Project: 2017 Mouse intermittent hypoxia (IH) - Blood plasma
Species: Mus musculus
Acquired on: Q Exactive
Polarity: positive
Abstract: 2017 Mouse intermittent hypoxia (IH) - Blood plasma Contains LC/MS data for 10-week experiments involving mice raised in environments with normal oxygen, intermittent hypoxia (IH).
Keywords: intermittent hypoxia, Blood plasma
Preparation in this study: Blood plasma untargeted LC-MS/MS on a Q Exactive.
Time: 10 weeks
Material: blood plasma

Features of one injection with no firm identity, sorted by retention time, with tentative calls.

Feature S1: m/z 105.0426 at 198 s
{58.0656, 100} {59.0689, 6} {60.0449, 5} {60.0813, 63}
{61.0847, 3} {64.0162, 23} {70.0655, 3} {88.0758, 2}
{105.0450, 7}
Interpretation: Ion formula C4H6N2Na+; adduct and structure open. Another ion of the same compound would help confirm this.

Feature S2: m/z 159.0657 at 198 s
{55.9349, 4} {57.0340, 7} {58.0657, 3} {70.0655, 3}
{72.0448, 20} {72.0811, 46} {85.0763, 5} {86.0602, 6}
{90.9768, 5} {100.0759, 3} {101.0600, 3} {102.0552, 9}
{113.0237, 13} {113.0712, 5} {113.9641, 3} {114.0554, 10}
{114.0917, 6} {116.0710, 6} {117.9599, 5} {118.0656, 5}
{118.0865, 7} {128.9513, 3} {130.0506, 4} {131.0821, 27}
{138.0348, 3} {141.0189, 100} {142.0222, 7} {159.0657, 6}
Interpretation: Ion formula C7H11O4+; adduct and structure open. Possibly formed in the source. Some main peaks are unassigned, so the spectrum may be mixed.

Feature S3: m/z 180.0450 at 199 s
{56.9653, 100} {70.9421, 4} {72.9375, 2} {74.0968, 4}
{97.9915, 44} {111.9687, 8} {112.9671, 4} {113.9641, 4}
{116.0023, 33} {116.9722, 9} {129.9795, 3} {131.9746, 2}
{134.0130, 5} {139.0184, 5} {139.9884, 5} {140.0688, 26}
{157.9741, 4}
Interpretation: Likely calcium adduct ion: CaC6H10N3O+. This scan alone may not settle the call.

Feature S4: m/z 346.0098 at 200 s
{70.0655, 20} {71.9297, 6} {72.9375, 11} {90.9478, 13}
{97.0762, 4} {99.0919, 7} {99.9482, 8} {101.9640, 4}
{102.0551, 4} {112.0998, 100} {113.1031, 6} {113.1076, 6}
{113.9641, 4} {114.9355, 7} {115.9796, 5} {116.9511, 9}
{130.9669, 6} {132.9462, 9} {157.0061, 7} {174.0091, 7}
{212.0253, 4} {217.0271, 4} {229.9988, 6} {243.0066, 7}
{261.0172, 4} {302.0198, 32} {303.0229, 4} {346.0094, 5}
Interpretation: Likely iron adduct ion: FeC10H14N2O8+.

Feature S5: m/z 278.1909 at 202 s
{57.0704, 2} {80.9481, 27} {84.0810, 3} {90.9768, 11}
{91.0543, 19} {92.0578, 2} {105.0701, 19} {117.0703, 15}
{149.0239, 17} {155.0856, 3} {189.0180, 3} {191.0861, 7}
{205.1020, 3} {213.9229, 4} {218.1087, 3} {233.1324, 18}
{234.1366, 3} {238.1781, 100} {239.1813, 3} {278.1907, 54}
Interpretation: Ion formula C20H24N+; adduct and structure open. Some main peaks are unassigned, so the spectrum may be mixed.

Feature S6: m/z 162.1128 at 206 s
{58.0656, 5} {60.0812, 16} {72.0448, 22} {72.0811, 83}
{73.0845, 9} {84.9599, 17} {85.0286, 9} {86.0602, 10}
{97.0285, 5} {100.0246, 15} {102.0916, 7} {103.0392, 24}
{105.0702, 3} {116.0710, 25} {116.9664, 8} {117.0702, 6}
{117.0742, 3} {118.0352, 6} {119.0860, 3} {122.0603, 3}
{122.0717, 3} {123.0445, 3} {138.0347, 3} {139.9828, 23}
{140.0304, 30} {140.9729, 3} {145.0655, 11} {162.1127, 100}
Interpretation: Mass differences fit C2H6O to 116.0710, C3H9N to 103.0392. By mass alone: 116.0710 C5H10NO2+, 103.0392 C4H7O3+, 86.0602 C4H8NO+, 72.0811 C4H10N+, 72.0448 C3H6NO+, 60.0812 C3H10N+, 58.0656 C3H8N+. No confident formula. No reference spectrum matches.

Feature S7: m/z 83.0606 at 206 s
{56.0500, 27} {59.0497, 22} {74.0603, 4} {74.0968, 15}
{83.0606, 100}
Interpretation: [M+H]+ of C4H6N2; best candidate, uncertain: Fomepizole, Cc1cn[nH]c1.

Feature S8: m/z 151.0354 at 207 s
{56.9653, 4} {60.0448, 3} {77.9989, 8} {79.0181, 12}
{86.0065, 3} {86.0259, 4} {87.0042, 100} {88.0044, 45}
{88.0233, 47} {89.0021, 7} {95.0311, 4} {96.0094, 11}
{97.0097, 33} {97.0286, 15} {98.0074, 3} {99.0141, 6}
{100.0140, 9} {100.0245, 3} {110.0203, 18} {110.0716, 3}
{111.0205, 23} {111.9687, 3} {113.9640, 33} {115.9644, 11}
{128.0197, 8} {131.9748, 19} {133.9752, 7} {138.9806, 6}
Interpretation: By mass alone: 97.0286 C5H5O2+. No confident formula. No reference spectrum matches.

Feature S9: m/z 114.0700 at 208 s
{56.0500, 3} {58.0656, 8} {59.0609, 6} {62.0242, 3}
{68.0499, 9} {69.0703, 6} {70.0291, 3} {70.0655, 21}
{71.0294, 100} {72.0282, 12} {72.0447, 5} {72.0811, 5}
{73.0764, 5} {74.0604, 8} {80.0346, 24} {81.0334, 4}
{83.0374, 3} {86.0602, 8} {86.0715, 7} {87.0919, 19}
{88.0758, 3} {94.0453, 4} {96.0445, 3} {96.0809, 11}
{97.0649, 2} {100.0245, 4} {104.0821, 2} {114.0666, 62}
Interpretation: No confident formula. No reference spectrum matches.

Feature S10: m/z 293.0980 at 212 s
{58.0657, 100}(C3H8N+) {74.0604, 2} {80.9480, 3} {86.0602, 6}(C4H8NO+)
{88.0394, 4}(C3H6NO2+) {90.9768, 2} {102.0552, 3} {114.0553, 8}(C5H8NO2+ (loss of C5H9NO6))
{132.0661, 60}(C5H10NO3+ (loss of C5H7NO5)) {133.0693, 3} {160.0607, 85}(C6H10NO4+ (*CCN(CC(=O)O)CC(=O)O)) {161.0640, 7}
{293.0983, 7}(C10H17N2O8+ (precursor))
Interpretation: Likely EDTA, O=C(O)CN(CCN(CC(=O)O)CC(=O)O)CC(=O)O (C10H16N2O8, [M+H]+).
Structure candidates for C10H16N2O8 [M+H]+, most likely first: EDTA, O=C(O)CN(CCN(CC(=O)O)CC(=O)O)CC(=O)O 0.83 | none of these 0.17

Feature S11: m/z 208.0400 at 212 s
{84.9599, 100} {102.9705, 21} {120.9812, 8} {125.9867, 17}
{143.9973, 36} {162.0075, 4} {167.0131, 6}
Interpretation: Likely calcium adduct ion: CaC7H10N3O2+.

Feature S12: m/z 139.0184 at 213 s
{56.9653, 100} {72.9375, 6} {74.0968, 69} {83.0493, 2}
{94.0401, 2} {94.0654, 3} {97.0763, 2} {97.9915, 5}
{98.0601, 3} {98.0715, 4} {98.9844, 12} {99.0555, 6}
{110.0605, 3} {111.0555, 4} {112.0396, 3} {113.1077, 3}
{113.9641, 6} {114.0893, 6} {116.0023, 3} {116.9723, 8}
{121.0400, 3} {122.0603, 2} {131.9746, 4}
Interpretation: No confident formula. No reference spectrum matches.

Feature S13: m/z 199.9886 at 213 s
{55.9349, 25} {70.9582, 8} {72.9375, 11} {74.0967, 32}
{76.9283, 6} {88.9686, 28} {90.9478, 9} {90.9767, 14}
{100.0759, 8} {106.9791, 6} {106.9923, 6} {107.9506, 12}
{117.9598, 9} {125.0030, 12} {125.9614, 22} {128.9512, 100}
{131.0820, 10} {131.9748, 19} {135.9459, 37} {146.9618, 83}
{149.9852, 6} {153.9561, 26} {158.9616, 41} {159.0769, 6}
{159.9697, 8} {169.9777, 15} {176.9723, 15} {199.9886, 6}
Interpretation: Likely inorganic or metal-containing ion.

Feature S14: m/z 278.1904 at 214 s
{58.0657, 5}(C3H8N+) {71.0494, 4} {80.9481, 42} {81.0701, 5}(C6H9+ (loss of C14H15N))
{84.0810, 8}(C5H10N+ (loss of C15H14)) {90.9768, 18} {91.0543, 32}(C7H7+ (loss of C13H17N)) {95.0857, 4}(C7H11+ (loss of C13H13N))
{99.0805, 9} {105.0701, 29}(C8H9+ (loss of C12H15N)) {113.0601, 5} {117.0701, 27}(C9H9+ (loss of C11H15N))
{141.0914, 21} {149.0235, 24} {155.0856, 5}(C12H11+ (loss of C8H13N)) {179.0866, 3}(C14H11+ (loss of C6H13N))
{189.0174, 5} {191.0862, 11}(C15H11+ (loss of C5H13N)) {201.1128, 5} {205.1019, 5}(C16H13+ (loss of C4H11N))
{213.9230, 6} {218.1092, 4} {221.0191, 5} {233.1331, 33}(C18H17+ (loss of C2H7N))
{234.1364, 5} {236.1625, 10} {237.1654, 4} {278.1908, 100}(C20H24N+ (precursor))
Interpretation: Ion formula C20H24N+; adduct and structure open.

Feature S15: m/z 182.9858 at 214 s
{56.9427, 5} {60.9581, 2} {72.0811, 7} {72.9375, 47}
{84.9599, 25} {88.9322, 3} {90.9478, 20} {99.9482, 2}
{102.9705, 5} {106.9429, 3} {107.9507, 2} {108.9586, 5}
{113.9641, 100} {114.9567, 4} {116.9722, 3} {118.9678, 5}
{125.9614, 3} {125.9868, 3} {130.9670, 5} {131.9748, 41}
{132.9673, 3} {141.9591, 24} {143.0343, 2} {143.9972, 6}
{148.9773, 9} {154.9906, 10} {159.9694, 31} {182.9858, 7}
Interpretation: Likely inorganic or metal-containing ion.

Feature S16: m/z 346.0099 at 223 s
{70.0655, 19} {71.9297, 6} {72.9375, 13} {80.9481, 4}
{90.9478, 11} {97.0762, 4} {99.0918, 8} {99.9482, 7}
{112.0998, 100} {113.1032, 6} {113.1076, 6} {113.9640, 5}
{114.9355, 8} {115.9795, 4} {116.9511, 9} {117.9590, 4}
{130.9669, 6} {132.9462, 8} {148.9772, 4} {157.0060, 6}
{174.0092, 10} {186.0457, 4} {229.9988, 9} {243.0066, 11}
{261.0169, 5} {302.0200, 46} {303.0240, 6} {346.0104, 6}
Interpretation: Likely iron adduct ion: FeC10H14N2O8+.

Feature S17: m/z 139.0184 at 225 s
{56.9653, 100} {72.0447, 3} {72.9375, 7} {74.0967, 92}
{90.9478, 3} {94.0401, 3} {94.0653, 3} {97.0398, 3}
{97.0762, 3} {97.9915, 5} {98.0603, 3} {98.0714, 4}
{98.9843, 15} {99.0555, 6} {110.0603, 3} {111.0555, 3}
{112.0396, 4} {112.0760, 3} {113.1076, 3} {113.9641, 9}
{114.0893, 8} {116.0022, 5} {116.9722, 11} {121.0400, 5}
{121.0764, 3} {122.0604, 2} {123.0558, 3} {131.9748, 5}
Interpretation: No confident formula. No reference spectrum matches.

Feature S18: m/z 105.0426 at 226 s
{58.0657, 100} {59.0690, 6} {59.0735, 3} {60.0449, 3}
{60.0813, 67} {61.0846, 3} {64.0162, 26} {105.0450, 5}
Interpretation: Ion formula C4H6N2Na+; adduct and structure open. Another ion of the same compound would help confirm this.

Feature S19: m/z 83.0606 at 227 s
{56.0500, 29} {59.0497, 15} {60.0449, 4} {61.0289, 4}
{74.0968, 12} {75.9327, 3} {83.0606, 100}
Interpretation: [M+H]+ of C4H6N2; best candidate, uncertain: Fomepizole, Cc1cn[nH]c1.
